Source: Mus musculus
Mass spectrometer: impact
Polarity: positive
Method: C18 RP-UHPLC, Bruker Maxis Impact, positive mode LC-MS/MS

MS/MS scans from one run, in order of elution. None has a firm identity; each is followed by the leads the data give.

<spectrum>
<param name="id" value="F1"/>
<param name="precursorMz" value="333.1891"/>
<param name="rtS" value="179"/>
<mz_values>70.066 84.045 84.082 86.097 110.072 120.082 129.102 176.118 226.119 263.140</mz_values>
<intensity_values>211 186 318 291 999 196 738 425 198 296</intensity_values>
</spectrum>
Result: Low-mass fragments fit 84.082 C5H10N+, 84.045 C4H6NO+. Possible markers: 84.082 (lysine or pipecolate immonium), 84.045 (glutamate or glutamine fragment). No formula scored well. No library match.

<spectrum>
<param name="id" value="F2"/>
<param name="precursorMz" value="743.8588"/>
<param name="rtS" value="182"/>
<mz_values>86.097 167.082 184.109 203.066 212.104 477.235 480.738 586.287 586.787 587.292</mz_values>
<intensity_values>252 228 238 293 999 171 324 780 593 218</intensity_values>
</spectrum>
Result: Low-mass fragments fit 86.097 C5H12N+. Possible markers: 86.097 (leucine or isoleucine immonium). No formula scored well. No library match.

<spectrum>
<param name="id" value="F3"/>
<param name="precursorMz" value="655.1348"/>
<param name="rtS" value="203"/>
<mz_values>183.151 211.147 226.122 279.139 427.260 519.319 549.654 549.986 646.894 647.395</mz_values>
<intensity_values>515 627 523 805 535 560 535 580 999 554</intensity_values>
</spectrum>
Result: No formula scored well. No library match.

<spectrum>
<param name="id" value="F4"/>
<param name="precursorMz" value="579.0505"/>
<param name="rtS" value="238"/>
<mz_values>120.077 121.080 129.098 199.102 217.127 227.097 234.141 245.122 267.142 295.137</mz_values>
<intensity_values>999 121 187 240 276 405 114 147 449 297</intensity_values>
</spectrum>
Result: No formula scored well. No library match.

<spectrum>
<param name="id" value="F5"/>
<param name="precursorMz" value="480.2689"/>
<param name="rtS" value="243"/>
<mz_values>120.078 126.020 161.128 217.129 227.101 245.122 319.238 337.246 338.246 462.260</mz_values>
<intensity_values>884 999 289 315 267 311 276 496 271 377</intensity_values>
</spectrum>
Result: No formula scored well. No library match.

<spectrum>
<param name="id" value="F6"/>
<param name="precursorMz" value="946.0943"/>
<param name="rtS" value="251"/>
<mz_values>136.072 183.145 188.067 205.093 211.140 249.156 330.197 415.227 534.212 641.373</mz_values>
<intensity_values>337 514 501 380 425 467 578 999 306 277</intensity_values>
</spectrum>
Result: No formula scored well. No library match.

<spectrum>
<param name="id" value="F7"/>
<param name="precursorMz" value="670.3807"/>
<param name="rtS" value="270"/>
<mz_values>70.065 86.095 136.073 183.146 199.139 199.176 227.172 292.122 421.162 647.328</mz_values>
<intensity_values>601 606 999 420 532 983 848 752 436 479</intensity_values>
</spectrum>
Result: Low-mass fragments fit 86.095 C5H12N+, 70.065 C4H8N+. Possible markers: 86.095 (leucine or isoleucine immonium), 70.065 (proline immonium). No formula scored well. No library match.

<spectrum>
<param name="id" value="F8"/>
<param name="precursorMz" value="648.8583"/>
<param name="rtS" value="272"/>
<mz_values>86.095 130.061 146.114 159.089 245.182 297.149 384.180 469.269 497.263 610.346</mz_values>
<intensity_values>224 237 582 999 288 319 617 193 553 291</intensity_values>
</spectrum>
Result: Low-mass fragments fit 86.095 C5H12N+. Possible markers: 86.095 (leucine or isoleucine immonium). No formula scored well. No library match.

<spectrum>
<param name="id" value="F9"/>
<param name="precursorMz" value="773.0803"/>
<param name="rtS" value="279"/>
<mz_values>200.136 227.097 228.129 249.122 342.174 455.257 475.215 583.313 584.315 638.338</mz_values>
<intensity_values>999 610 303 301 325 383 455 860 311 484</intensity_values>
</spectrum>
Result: No formula scored well. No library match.
